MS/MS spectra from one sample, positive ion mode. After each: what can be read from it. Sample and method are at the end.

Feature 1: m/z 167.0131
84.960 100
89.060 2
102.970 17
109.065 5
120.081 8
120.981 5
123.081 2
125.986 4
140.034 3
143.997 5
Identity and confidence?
Reads as calcium adduct ion (CaC5H7N2O2+). RT 2.5 min.

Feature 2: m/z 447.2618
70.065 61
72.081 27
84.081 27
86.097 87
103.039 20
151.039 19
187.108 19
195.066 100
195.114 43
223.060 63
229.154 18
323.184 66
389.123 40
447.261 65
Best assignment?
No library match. No confident formula. Fragments with one fitting formula: 103.039 C4H7O3+, 86.097 C5H12N+, 84.081 C5H10N+, 72.081 C4H10N+, 70.065 C4H8N+. RT 2.5 min.

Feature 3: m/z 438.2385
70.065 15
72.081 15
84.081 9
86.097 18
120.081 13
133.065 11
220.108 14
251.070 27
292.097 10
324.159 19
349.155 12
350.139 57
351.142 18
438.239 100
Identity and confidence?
Assigned ions: 350.139 C21H20NO4+, 324.159 C20H22NO3+, 251.070 C16H11O3+, 86.097 C5H12N+. [M+H]+ of C25H31N3O4; best candidate, uncertain: Lunarine, O=C1CCC23C=CC(=O)NCCCCNCCCNC(=O)C=Cc4ccc(c2c4)OC3C1. RT 2.5 min.
Chance of each structure for C25H31N3O4 [M+H]+: Lunarine, O=C1CCC23C=CC(=O)NCCCCNCCCNC(=O)C=Cc4ccc(c2c4)OC3C1 0.55; O=C1CCC23C=CC(=O)NCCCNCCCCNC(=O)C=Cc4ccc(c2c4)OC3C1 0.07; O=C1C=Cc2ccc(O)c(c2)Oc2ccc(cc2)CCC(=O)NCCCNCCCCN1 (in silico) 0.05; not listed 0.33

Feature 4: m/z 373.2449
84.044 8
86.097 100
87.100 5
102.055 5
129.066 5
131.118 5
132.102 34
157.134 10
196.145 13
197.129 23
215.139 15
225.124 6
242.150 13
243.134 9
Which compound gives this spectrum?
Fragment formulas: 242.150 C11H20N3O3+, 215.139 C10H19N2O3+, 197.129 C10H17N2O2+, 196.145 C10H18N3O+, 132.102 C6H14NO2+, 86.097 C5H12N+. [M+H]+ of C17H32N4O5; a weak lead is Gln-Leu-Ile, CCC(C)C(NC(=O)C(CC(C)C)NC(=O)C(N)CCC(N)=O)C(=O)O or something close to it. Likely class: Carboxylic acids and derivatives. RT 2.5 min.

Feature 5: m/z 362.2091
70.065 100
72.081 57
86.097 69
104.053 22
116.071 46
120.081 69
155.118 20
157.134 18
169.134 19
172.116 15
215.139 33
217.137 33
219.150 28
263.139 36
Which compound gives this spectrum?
Fragments: 120.081 C8H10N+, 86.097 C5H12N+, 70.065 C4H8N+. Likely formula C19H27N3O4 ([M+H]+, ion C19H28N3O4+). RT 2.6 min.
Chance of each structure for C19H27N3O4 [M+H]+: Pro-Phe-Val, CC(C)C(NC(=O)C(Cc1ccccc1)NC(=O)C1CCCN1)C(=O)O 0.09; Phe-Pro-Val, CC(C)C(NC(=O)C1CCCN1C(=O)C(N)Cc1ccccc1)C(=O)O 0.03; not listed 0.88

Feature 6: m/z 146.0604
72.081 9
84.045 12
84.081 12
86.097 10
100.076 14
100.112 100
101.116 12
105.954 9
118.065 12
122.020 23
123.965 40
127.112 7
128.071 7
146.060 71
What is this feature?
Ion formula probably C9H8NO+. A better scan would help confirm this. Much of the strong signal is not assigned to this ion. RT 2.6 min.

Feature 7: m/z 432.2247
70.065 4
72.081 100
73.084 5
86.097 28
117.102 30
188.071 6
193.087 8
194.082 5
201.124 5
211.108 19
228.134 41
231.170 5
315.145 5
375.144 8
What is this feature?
Main product ions: 228.134 C10H18N3O3+, 117.102 C5H13N2O+, 72.081 C4H10N+. Likely CC(C)C(N)C(=O)NC(CCC(N)=O)C(=O)NC(Cc1c[nH]c2ccccc12)C(=O)O or a close isomer (C21H29N5O5, [M+H]+). RT 2.6 min.
Chance of each structure for C21H29N5O5 [M+H]+: CC(C)C(N)C(=O)NC(CCC(N)=O)C(=O)NC(Cc1c[nH]c2ccccc12)C(=O)O 0.72; not listed 0.28

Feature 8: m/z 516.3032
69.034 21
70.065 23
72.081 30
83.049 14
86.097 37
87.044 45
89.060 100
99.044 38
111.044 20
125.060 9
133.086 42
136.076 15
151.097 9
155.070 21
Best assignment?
Fragment formulas: 155.070 C8H11O3+, 133.086 C6H13O3+, 99.044 C5H7O2+, 89.060 C4H9O2+, 87.044 C4H7O2+, 69.034 C4H5O+. Ion formula probably C22H46NO12+. RT 2.6 min.

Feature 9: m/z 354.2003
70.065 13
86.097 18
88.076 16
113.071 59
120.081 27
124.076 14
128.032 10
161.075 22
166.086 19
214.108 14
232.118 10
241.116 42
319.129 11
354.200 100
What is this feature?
Likely formula C15H29N3O5 ([M+Na]+, ion C15H29N3NaO5+). This ion alone may not settle the call. RT 2.6 min.

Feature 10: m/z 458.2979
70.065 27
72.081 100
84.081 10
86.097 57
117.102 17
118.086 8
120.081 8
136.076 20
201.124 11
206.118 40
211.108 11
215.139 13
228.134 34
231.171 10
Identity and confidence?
Fragments: 228.134 C10H18N3O3+, 206.118 C12H16NO2+, 136.076 C8H10NO+, 86.097 C5H12N+, 72.081 C4H10N+, 70.065 C4H8N+. Likely formula C21H39N5O6 ([M+H]+, ion C21H40N5O6+). RT 2.6 min.

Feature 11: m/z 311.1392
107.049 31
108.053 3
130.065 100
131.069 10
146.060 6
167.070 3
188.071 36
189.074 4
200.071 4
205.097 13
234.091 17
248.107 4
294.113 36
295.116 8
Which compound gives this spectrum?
Peaks explained: 294.113 C18H16NO3+, 188.071 C11H10NO2+, 130.065 C9H8N+, 107.049 C7H7O+. [M+H]+ of C18H18N2O3; a weak lead is O=C(O)C(Cc1c[nH]c2ccccc12)NCc1ccc(O)cc1 or something close to it. RT 2.6 min.
Chance of each structure for C18H18N2O3 [M+H]+: O=C(O)C(Cc1c[nH]c2ccccc12)NCc1ccc(O)cc1 0.31; not listed 0.69

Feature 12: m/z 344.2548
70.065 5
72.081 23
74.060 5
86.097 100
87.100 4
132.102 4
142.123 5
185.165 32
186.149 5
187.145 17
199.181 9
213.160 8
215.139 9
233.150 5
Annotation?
Main product ions: 185.165 C10H21N2O+, 86.097 C5H12N+. [M+H]+ of C17H33N3O4; a weak lead is Val-Leu-Ile, CCC(C)C(NC(=O)C(CC(C)C)NC(=O)C(N)C(C)C)C(=O)O or something close to it. RT 2.6 min.
Chance of each structure for C17H33N3O4 [M+H]+: Val-Ile-Ile, CCC(C)C(NC(=O)C(NC(=O)C(N)C(C)C)C(C)CC)C(=O)O 0.06; Val-Ile-Leu, CCC(C)C(NC(=O)C(N)C(C)C)C(=O)NC(CC(C)C)C(=O)O 0.04; Val-Leu-Ile, CCC(C)C(NC(=O)C(CC(C)C)NC(=O)C(N)C(C)C)C(=O)O 0.03; not listed 0.87

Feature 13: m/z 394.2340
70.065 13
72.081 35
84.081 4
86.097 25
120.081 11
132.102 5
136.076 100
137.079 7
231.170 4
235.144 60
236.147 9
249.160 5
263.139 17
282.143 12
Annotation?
Likely formula C20H31N3O5 ([M+H]+, ion C20H32N3O5+). RT 2.6 min.
Chance of each structure for C20H31N3O5 [M+H]+: Tyr-Val-Leu, CC(C)CC(NC(=O)C(NC(=O)C(N)Cc1ccc(O)cc1)C(C)C)C(=O)O 0.07; Val-Tyr-Ile, CCC(C)C(NC(=O)C(Cc1ccc(O)cc1)NC(=O)C(N)C(C)C)C(=O)O 0.03; not listed 0.90

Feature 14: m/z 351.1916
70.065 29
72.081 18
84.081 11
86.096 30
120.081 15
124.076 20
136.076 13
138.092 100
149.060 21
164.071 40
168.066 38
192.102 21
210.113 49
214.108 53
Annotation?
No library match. Candidate ion formulas, none certain: C18H27N2O5+, score 0.79. Top candidate: [M+H]+ of C18H26N2O5. Assuming C18H27N2O5+: assigned ions: 214.108 C10H16NO4+, 138.092 C8H12NO+. RT 2.6 min.

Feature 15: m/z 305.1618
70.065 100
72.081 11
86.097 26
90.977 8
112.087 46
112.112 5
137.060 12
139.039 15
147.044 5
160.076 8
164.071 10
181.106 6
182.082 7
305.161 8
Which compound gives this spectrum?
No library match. Candidate ion formulas, none certain: C15H21N4O3+, score 0.12. Fragments with one fitting formula: 112.112 C7H14N+, 112.087 C5H10N3+, 86.097 C5H12N+, 72.081 C4H10N+, 70.065 C4H8N+. RT 2.6 min.

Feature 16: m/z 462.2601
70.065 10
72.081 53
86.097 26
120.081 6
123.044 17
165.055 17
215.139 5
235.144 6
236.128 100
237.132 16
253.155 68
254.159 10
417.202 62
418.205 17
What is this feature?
Fragments: 417.202 C22H29N2O6+, 253.155 C13H21N2O3+, 236.128 C13H18NO3+, 123.044 C7H7O2+, 86.097 C5H12N+, 72.081 C4H10N+. Ion formula probably C24H36N3O6+. RT 2.6 min.

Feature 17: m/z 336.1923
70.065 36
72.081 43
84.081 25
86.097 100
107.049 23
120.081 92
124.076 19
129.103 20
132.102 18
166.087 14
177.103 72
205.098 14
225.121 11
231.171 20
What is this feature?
Fragments: 177.103 C10H13N2O+, 120.081 C8H10N+, 86.097 C5H12N+, 84.081 C5H10N+, 72.081 C4H10N+, 70.065 C4H8N+. [M+H]+ of C17H25N3O4; a weak lead is Leu-Gly-Phe, CC(C)CC(N)C(=O)NCC(=O)NC(Cc1ccccc1)C(=O)O or something close to it. RT 2.7 min.
Chance of each structure for C17H25N3O4 [M+H]+: Leu-Gly-Phe, CC(C)CC(N)C(=O)NCC(=O)NC(Cc1ccccc1)C(=O)O 0.14; Ile-Gly-Phe, CCC(C)C(N)C(=O)NCC(=O)NC(Cc1ccccc1)C(=O)O 0.06; Gly-Leu-Phe, CC(C)CC(NC(=O)CN)C(=O)NC(Cc1ccccc1)C(=O)O 0.05; not listed 0.75

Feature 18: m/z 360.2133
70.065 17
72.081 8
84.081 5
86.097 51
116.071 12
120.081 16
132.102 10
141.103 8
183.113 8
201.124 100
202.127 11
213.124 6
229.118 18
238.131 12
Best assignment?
Main product ions: 229.118 C10H17N2O4+, 201.124 C9H17N2O3+, 120.081 C8H10N+, 116.071 C5H10NO2+, 86.097 C5H12N+, 70.065 C4H8N+. [M+H]+ of C16H29N3O6; a weak lead is Asp-Leu-Ile, CCC(C)C(NC(=O)C(CC(C)C)NC(=O)C(N)CC(=O)O)C(=O)O or something close to it. RT 2.7 min.
Chance of each structure for C16H29N3O6 [M+H]+: Asp-Ile-Ile, CCC(C)C(NC(=O)C(NC(=O)C(N)CC(=O)O)C(C)CC)C(=O)O 0.11; Asp-Leu-Ile, CCC(C)C(NC(=O)C(CC(C)C)NC(=O)C(N)CC(=O)O)C(=O)O 0.08; Asp-Leu-Leu, CC(C)CC(NC(=O)C(CC(C)C)NC(=O)C(N)CC(=O)O)C(=O)O 0.07; Asp-Ile-Leu, CCC(C)C(NC(=O)C(N)CC(=O)O)C(=O)NC(CC(C)C)C(=O)O 0.07; not listed 0.67

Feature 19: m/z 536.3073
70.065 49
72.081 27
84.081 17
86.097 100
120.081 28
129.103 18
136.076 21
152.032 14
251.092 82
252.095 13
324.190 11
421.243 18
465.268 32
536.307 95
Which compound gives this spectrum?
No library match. No confident formula. Fragments with one fitting formula: 136.076 C8H10NO+, 120.081 C8H10N+, 86.097 C5H12N+, 72.081 C4H10N+, 70.065 C4H8N+. RT 2.7 min.

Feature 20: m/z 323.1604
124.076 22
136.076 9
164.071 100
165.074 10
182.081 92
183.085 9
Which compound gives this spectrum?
Ion formula probably C16H23N2O5+. RT 2.7 min.

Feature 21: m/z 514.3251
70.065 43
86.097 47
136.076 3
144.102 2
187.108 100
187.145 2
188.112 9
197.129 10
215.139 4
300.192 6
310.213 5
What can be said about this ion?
Assigned ions: 197.129 C10H17N2O2+, 187.108 C8H15N2O3+, 86.097 C5H12N+, 70.065 C4H8N+. Ion formula probably C24H44N5O7+. RT 2.7 min.

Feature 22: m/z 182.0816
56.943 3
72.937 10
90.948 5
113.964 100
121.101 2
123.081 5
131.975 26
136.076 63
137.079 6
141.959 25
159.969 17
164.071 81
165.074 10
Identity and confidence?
Ion formula probably C9H12NO3+. Much of the strong signal is not assigned to this ion. RT 2.7 min.

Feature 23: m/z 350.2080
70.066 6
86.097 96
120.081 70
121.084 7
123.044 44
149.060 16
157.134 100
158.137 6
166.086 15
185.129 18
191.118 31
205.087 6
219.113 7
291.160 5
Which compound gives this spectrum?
Assigned ions: 191.118 C11H15N2O+, 185.129 C9H17N2O2+, 157.134 C8H17N2O+, 123.044 C7H7O2+, 120.081 C8H10N+, 86.097 C5H12N+. [M+H]+ of C18H27N3O4; a weak lead is Ala-Leu-Phe, CC(C)CC(NC(=O)C(C)N)C(=O)NC(Cc1ccccc1)C(=O)O or something close to it. Likely class: Polypeptides. RT 2.7 min.
Chance of each structure for C18H27N3O4 [M+H]+: Ala-Leu-Phe, CC(C)CC(NC(=O)C(C)N)C(=O)NC(Cc1ccccc1)C(=O)O 0.40; Ala-Ile-Phe, CCC(C)C(NC(=O)C(C)N)C(=O)NC(Cc1ccccc1)C(=O)O 0.04; Ala-Phe-Leu, CC(C)CC(NC(=O)C(Cc1ccccc1)NC(=O)C(C)N)C(=O)O 0.03; not listed 0.53

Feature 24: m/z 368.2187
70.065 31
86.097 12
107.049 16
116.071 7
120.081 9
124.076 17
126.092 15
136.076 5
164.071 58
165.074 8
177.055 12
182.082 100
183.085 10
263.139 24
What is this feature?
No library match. Candidate ion formulas, none certain: C18H30N3O5+, score 0.14. Fragments with one fitting formula: 126.092 C7H12NO+, 124.076 C7H10NO+, 107.049 C7H7O+, 86.097 C5H12N+, 70.065 C4H8N+. RT 2.7 min.

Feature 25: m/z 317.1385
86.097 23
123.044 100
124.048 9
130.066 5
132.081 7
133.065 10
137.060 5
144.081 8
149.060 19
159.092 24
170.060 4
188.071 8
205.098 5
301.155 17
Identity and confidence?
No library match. No confident formula. Fragments with one fitting formula: 159.092 C10H11N2+, 144.081 C10H10N+, 132.081 C9H10N+, 123.044 C7H7O2+, 86.097 C5H12N+. RT 2.7 min.

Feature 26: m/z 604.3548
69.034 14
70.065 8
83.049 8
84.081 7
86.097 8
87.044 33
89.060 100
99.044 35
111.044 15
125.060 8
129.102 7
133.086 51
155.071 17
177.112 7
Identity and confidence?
Likely formula C26H50O14 ([M+NH4]+, ion C26H54NO14+). RT 2.7 min.
Chance of each structure for C26H50O14 [M+NH4]+: OCCOCCOCCOCCOCCOC1COC2C(OCCOCCOCCOCCOCCO)COC12 (in silico) 0.11; OCCOCCOCCOCCOCCOCCOC1COC2C(OCCOCCOCCOCCO)COC12 (in silico) 0.04; not listed 0.85

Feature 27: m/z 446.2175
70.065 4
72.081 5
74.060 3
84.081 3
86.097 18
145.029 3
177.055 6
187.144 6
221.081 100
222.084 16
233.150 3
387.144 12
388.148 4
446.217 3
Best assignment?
Assigned ions: 387.144 C21H23O7+, 221.081 C12H13O4+, 86.097 C5H12N+. Ion formula probably C24H32NO7+. RT 2.7 min.

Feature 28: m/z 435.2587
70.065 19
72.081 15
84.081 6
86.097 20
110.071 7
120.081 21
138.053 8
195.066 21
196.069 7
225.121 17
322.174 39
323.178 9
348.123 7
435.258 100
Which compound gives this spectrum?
Ion formula probably C20H36N4NaO5+. This ion alone may not settle the call. RT 2.7 min.

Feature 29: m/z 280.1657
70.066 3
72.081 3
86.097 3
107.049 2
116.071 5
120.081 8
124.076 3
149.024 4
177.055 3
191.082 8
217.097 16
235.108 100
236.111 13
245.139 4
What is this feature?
Fragments: 235.108 C12H15N2O3+, 217.097 C12H13N2O2+, 191.082 C10H11N2O2+. Ion formula probably C14H22N3O3+. RT 2.8 min.

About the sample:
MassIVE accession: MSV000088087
